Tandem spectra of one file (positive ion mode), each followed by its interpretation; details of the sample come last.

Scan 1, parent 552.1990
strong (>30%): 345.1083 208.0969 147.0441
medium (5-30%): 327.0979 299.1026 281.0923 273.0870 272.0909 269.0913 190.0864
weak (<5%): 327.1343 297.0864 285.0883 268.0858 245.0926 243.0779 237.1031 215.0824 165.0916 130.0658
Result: Ranked ion formulas (unconfirmed): C23H35N3NaO9S+, score 0.11. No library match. RT = 317 s

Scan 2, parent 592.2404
strong (>30%): 430.1857 [C23H28NO7+] 412.1750 [C23H26NO6+] 369.1331 [C21H21O6+] 355.1533 [C21H23O5+]
medium (5-30%): 416.2079 [C23H30NO6+] 394.1651 [C23H24NO5+] 373.1643 [C21H25O6+] 337.1427 [C21H21O4+] 327.1586 [C20H23O4+] 325.1441 [C20H21O4+] 311.1281 [C19H19O4+] 267.1380 [C18H19O2+] 208.0966 [C11H14NO3+] 147.0441 [C9H7O2+]
weak (<5%): 475.3240 387.1452 [C21H23O7+] 351.1209 323.1273 [C20H19O4+] 309.1498 241.0491 224.0936 213.2721 213.0549 186.8185 163.0392 [C9H7O3+] 149.0967
Result: Ion C29H38NO12+, likely [M+H]+ of C29H37NO12; structure open. This scan alone may not settle the call. (p = 0.70). RT = 318 s

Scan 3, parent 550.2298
strong (>30%): 208.0969 [C11H14NO3+] 147.0441 [C9H7O2+]
medium (5-30%): 550.2264 [precursor] 163.0755 [C10H11O2+] 135.0805 [C9H11O+]
weak (<5%): 404.1905 [C18H30NO9+] 325.1284 181.0855 [C10H13O3+]
Result: Ion C27H36NO11+, likely [M+H]+ of C27H35NO11; structure open. (p = 0.74). RT = 319 s

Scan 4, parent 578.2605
strong (>30%): 355.1541 [C21H23O5+] 337.1433 [C21H21O4+]
medium (5-30%): 499.1954 [C27H31O9+ (C2H9NO2 lost)] 416.2064 [C23H30NO6+] 398.1960 [C23H28NO5+] 373.1648 [C21H25O6+] 329.1359 327.1594 [C20H23O4+] 309.1480 [C20H21O3+] 267.1379 [C18H19O2+] 147.0441 [C9H7O2+]
weak (<5%): 380.1841 313.1451 311.1634 [C20H23O3+] 311.1295 295.1363 291.1378 283.1554 [C15H23O5+] 239.0694 137.0960 127.0385 118.1219 62.0608
Result: Ion formula probably C29H40NO11+. (p = 0.78). RT = 319 s

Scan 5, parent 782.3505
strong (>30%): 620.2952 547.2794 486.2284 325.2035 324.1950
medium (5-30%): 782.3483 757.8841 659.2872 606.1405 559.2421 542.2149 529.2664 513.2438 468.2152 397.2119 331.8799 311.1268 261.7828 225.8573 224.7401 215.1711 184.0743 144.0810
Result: Ion formula probably C38H54NO16+. What was isolated is the M+2 isotope of that ion. (p = 0.58). RT = 321 s

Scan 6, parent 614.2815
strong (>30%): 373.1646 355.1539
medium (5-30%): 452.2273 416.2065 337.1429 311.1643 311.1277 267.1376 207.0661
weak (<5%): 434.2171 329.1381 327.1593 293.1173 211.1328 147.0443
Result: Ion formula C29H44NO13+; adduct and structure open. Some main peaks are unassigned, so the spectrum may be mixed. RT = 323 s

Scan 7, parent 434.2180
strong (>30%): 355.1539 [C21H23O5+ (C2H9NO2 lost)] 337.1435 [C21H21O4+ (C2H11NO3 lost)] 311.1278
medium (5-30%): 416.2068 [C23H30NO6+ (H2O lost)] 373.1644 [C21H25O6+ (C2H7NO lost)] 329.1382 [C19H21O5+] 327.1591 [C20H23O4+] 319.1330 [C21H19O3+] 311.1641 [C20H23O3+] 293.1179 283.1329 [C18H19O3+] 267.1381 [C18H19O2+] 213.0546 [C13H9O3+] 187.0391 [C11H7O3+] 173.0235 163.0390 [C9H7O3+] 149.0962 [C10H13O+] 121.1013 [C9H13+] 109.1016 [C8H13+]
weak (<5%): 309.1471 211.1323 203.0338 199.0389 193.1224 [C12H17O2+] 147.1170 133.1015 [C10H13+] 81.0341 [C5H5O+] 67.0550
Result: Ion C23H32NO7+, likely [M+H]+ of C23H31NO7; structure open. (p = 0.78). RT = 323 s

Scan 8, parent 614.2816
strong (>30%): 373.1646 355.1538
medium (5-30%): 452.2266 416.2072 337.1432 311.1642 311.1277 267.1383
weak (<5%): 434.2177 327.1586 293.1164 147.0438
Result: Ion formula C29H44NO13+; adduct and structure open. Some main peaks are unassigned, so the spectrum may be mixed. RT = 324 s

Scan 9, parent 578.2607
strong (>30%): 416.2061 [C23H30NO6+] 398.1961 [C23H28NO5+] 355.1538 [C21H23O5+] 337.1430 [C21H21O4+]
medium (5-30%): 578.2625 [precursor] 560.2524 499.1964 [C27H31O9+ (C2H9NO2 lost)] 380.1845 [C23H26NO4+] 373.1665 [C21H25O6+] 329.1395 [C19H21O5+] 319.1324 311.1277 [C19H19O4+] 309.1490 [C20H21O3+] 291.1387 [C20H19O2+] 267.1375 [C18H19O2+] 217.0494 [C12H9O4+] 213.0546 [C13H9O3+] 147.0444 [C9H7O2+] 127.0395 [C6H7O3+] 62.0608 [C2H8NO+]
weak (<5%): 504.1905 327.1609 311.1609 301.1232 239.0714 [C15H11O3+] 225.0548 [C14H9O3+] 208.0977 199.0395 [C12H7O3+]
Result: Ion formula probably C29H40NO11+. (p = 0.78). RT = 324 s

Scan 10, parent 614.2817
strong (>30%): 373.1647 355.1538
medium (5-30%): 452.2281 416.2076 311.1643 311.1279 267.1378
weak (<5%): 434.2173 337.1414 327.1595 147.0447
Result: Ion formula C29H44NO13+; adduct and structure open. Some main peaks are unassigned, so the spectrum may be mixed. RT = 325 s

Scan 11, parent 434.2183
strong (>30%): 355.1539 [C21H23O5+ (C2H9NO2 lost)] 311.1277 267.1378 [C18H19O2+]
medium (5-30%): 416.2060 [C23H30NO6+ (H2O lost)] 373.1648 [C21H25O6+ (C2H7NO lost)] 337.1435 [C21H21O4+ (C2H11NO3 lost)] 329.1382 [C19H21O5+] 327.1589 [C20H23O4+] 311.1638 [C20H23O3+] 293.1173 283.1333 [C18H19O3+] 213.0547 [C13H9O3+] 193.1225 [C12H17O2+] 187.0392 [C11H7O3+] 173.0233 163.0388 [C9H7O3+] 149.0960 [C10H13O+] 133.1013 [C10H13+] 121.1014 [C9H13+] 109.1015 [C8H13+]
weak (<5%): 398.1959 309.1479 [C20H21O3+] 285.1487 [C18H21O3+] 211.1325 203.0336 173.0596 [C11H9O2+] 81.0341 [C5H5O+] 67.0549
Result: Ion formula probably C23H32NO7+. (p = 0.79). RT = 326 s

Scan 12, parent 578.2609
strong (>30%): 416.2070 [C23H30NO6+] 398.1956 [C23H28NO5+] 355.1536 [C21H23O5+]
medium (5-30%): 578.2568 [precursor] 504.1830 499.1925 380.1849 [C23H26NO4+] 373.1647 [C21H25O6+] 337.1439 [C21H21O4+] 329.1382 [C19H21O5+] 311.1275 [C19H19O4+] 267.1373 [C18H19O2+] 147.0441 [C9H7O2+] 62.0608 [C2H8NO+]
weak (<5%): 537.1262 311.1627 252.7192 225.0563 218.9146 198.1936 190.8449 127.0383 [C6H7O3+] 102.1217 97.0647 [C6H9O+]
Result: Ion formula probably C29H40NO11+. (p = 0.78). RT = 326 s

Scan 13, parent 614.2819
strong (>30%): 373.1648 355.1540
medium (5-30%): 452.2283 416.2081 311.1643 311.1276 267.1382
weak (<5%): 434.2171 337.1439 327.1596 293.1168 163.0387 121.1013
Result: Ion formula C29H44NO13+; adduct and structure open. Some main peaks are unassigned, so the spectrum may be mixed. RT = 326 s

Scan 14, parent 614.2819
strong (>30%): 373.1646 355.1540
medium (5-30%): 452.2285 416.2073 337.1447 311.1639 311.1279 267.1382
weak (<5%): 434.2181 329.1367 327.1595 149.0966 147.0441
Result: Ion formula C29H44NO13+; adduct and structure open. Some main peaks are unassigned, so the spectrum may be mixed. RT = 328 s

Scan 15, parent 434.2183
strong (>30%): 355.1540 [C21H23O5+ (C2H9NO2 lost)] 311.1278 267.1380 [C18H19O2+]
medium (5-30%): 416.2065 [C23H30NO6+ (H2O lost)] 373.1644 [C21H25O6+ (C2H7NO lost)] 337.1434 [C21H21O4+ (C2H11NO3 lost)] 329.1387 [C19H21O5+] 327.1586 [C20H23O4+] 311.1642 [C20H23O3+] 309.1481 [C20H21O3+] 293.1173 283.1324 [C18H19O3+] 213.0546 [C13H9O3+] 193.1225 [C12H17O2+] 189.0543 [C11H9O3+] 187.0390 [C11H7O3+] 173.0236 163.0391 [C9H7O3+] 149.0963 [C10H13O+] 133.1013 [C10H13+] 121.1015 [C9H13+] 109.1015 [C8H13+]
weak (<5%): 434.2230 [precursor] 285.1478 [C18H21O3+] 201.0545 147.1166 [C11H15+] 81.0342 67.0549
Result: Ion formula probably C23H32NO7+. (p = 0.79). RT = 328 s

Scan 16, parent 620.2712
strong (>30%): 208.0968 [C11H14NO3+] 147.0441 [C9H7O2+]
medium (5-30%): 233.1177 [C14H17O3+] 215.1065 [C14H15O2+] 205.1221 [C13H17O2+] 191.1067 [C12H15O2+] 187.1118 [C13H15O+] 173.0962 [C12H13O+] 143.0704 [C7H11O3+] 125.0600 [C7H9O2+]
weak (<5%): 413.1826 251.1283 177.1271 145.1012 [C11H13+] 97.0653
Result: Ion formula probably C31H42NO12+. (p = 0.51). RT = 329 s

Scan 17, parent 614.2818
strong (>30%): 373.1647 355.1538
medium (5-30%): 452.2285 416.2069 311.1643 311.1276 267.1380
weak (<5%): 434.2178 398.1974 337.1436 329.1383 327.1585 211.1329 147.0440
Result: Ion formula C29H44NO13+; adduct and structure open. Some main peaks are unassigned, so the spectrum may be mixed. RT = 329 s

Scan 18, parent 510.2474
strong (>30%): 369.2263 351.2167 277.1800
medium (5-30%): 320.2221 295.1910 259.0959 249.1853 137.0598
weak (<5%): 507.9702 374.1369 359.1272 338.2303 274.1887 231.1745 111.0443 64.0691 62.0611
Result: Ranked ion formulas (unconfirmed): C29H36NO7+, score 0.14. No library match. RT = 329 s

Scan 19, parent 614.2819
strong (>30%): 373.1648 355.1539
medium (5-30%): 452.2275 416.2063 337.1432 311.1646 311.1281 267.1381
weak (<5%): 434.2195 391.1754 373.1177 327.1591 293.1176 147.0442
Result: Ion formula C29H44NO13+; adduct and structure open. Some main peaks are unassigned, so the spectrum may be mixed. RT = 331 s

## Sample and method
Sample origin: Pachystachys lutea
MS platform: Orbitrap Fusion
Material: leaf
Setting: botanical garden, adult live plants
Study: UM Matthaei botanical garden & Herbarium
